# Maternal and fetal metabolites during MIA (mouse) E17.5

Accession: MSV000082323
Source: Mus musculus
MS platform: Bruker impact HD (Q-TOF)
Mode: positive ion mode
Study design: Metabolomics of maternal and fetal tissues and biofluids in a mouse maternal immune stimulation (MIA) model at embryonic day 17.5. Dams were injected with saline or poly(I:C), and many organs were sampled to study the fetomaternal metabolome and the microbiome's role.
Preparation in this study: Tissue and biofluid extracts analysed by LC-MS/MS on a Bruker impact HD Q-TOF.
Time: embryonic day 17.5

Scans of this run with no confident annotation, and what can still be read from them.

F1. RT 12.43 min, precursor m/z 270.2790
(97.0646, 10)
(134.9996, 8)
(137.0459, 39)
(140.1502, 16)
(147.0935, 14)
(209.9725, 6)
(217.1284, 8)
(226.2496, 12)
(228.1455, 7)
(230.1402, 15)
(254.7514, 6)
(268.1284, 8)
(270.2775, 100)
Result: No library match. No formula scored well.

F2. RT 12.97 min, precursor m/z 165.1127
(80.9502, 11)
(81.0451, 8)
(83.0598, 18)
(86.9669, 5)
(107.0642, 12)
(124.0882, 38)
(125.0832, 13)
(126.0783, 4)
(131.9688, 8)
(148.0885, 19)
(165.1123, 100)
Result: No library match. No formula scored well. Small ions: 83.0598 C4H7N2+, 81.0451 C4H5N2+.

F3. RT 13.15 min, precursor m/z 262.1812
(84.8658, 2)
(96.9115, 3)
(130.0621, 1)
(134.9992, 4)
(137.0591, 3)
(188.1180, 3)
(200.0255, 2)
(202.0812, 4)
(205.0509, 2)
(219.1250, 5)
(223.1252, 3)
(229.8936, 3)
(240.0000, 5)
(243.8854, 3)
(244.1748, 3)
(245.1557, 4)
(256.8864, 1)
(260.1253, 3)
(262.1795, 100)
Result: Ion formula probably C16H24NO2+. This scan alone may not settle the call.

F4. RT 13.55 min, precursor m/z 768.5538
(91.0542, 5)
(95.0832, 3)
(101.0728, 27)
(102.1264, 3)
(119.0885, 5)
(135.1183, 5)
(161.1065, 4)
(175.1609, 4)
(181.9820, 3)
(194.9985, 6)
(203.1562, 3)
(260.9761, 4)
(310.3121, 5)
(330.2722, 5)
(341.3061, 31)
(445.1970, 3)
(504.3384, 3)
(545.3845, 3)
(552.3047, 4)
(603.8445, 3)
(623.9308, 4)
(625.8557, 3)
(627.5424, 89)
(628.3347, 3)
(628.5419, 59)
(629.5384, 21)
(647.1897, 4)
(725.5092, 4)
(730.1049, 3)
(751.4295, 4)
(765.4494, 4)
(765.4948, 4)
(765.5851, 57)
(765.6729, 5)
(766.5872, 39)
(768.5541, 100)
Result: The ion is C43H79NO8P+.

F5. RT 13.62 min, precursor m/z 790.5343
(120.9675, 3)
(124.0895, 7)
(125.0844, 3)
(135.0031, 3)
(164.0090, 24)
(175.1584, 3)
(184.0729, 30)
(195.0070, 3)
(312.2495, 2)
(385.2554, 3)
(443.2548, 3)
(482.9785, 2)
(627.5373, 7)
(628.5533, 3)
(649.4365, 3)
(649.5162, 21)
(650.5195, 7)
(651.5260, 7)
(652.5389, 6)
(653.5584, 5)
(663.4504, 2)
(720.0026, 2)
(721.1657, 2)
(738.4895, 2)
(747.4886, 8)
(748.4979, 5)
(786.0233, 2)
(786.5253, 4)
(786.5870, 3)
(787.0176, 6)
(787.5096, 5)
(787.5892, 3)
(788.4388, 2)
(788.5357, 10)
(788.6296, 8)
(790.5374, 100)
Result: Ion formula probably C43H78NNaO8P+. This scan alone may not settle the call.

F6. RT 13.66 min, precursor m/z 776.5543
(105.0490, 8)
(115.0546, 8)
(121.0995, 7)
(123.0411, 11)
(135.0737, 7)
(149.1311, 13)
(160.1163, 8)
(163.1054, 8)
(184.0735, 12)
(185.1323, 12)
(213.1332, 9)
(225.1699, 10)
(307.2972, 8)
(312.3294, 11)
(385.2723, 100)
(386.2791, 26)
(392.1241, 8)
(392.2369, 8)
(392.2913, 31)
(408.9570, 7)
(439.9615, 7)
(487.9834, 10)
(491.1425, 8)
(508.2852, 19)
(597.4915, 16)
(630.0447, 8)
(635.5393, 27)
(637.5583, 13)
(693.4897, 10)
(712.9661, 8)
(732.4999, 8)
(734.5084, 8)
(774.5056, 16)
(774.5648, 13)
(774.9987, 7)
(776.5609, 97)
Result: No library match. No formula scored well. Small ions: 115.0546 C9H7+.

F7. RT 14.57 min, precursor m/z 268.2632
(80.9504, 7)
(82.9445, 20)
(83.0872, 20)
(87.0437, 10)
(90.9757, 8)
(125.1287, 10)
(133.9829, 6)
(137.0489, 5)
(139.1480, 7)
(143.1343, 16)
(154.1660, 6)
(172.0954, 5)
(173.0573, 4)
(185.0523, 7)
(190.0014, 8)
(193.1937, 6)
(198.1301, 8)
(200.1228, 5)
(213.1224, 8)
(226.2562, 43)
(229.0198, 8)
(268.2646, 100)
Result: The ion is C17H34NO+. This scan alone may not settle the call.

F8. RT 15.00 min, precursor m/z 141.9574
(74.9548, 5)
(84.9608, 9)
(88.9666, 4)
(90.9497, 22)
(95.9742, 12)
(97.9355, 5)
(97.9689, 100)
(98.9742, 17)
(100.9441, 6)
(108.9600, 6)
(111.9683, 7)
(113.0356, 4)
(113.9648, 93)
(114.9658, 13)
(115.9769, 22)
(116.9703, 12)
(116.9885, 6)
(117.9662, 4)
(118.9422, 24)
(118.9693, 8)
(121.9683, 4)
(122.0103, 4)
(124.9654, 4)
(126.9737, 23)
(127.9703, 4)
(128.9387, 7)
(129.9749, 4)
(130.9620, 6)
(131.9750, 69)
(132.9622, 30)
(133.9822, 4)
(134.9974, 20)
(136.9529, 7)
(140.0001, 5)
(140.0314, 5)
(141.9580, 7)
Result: Likely inorganic or metal-containing ion. Estimated probability 0.80.

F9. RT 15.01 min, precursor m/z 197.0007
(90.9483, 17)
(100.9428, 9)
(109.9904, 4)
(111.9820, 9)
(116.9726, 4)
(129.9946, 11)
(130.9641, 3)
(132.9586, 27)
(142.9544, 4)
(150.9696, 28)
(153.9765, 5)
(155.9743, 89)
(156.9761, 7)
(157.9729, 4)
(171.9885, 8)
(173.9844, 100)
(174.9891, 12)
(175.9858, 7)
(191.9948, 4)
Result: Likely inorganic or metal-containing ion. Estimated probability 0.80.
